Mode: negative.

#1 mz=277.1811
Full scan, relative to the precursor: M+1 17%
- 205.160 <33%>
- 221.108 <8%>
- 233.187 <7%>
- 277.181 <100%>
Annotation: Likely formula C17H26O3 ([M-H]-, ion C17H25O3-). Observed at 365 s.
Peaks: 277.181: C17H25O3- (precursor); 205.160: C14H21O- (loss of C3H4O2)
Chance of each structure for C17H26O3 [M-H]-: 3-(3,4-dibutyl-2-hydroxyphenyl)propanoic acid, CCCCc1ccc(CCC(=O)O)c(O)c1CCCC, p=9%; 3-(3,5-dibutyl-4-hydroxyphenyl)propanoic acid, CCCCc1cc(CCC(=O)O)cc(CCCC)c1O, p=6%; 3-[4-hydroxy-3,5-bis(2-methylpropyl)phenyl]propanoic acid, CC(C)Cc1cc(CCC(=O)O)cc(CC(C)C)c1O, p=6%; none of these, p=79%

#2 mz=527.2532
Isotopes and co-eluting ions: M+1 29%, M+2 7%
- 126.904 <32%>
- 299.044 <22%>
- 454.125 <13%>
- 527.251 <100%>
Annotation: Best ion formula, uncertain: C23H43O11S-. Observed at 393 s.

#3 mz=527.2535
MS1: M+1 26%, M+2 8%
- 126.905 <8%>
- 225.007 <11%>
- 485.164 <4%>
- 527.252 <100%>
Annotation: A weak lead: SQMG 14:0, C23H44O11S, [M-H]-. Observed at 398 s.

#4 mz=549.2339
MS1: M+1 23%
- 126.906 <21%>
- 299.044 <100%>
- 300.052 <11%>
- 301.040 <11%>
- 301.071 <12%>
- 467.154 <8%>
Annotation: Probably SQMG 14:0, C23H44O11S, as [M+Na-2H]-. This ion alone may not settle the call. Observed at 398 s.
Peaks: 299.044: C9H15O9S-

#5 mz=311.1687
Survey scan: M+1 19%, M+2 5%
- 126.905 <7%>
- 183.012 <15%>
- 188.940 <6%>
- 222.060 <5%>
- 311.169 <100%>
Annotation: Best ion formula, uncertain: C17H27O3S-. Observed at 412 s.

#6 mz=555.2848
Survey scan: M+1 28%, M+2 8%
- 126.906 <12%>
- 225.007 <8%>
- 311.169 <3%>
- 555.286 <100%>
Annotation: Ion formula C25H47O11S-; adduct and structure open. A better scan would help confirm this. Observed at 418 s.

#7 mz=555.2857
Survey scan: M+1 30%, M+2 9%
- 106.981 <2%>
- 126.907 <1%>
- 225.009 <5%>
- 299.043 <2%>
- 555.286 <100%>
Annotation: Best ion formula, uncertain: C25H47O11S-. A better scan would help confirm this. Observed at 419 s.

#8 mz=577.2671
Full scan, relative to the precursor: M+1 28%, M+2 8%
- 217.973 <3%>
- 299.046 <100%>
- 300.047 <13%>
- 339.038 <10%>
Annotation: Ion formula C25H46NaO11S-; adduct and structure open. This ion alone may not settle the call. Observed at 419 s.

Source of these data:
Organism or sample type: Asparagopsis taxiformis
Instrument: Bruker timsTOF
Extract: crude extract
Time: Fall
Material: gametophyte thalli
Sampling year: 2022
Sample: sample source: sample
Study: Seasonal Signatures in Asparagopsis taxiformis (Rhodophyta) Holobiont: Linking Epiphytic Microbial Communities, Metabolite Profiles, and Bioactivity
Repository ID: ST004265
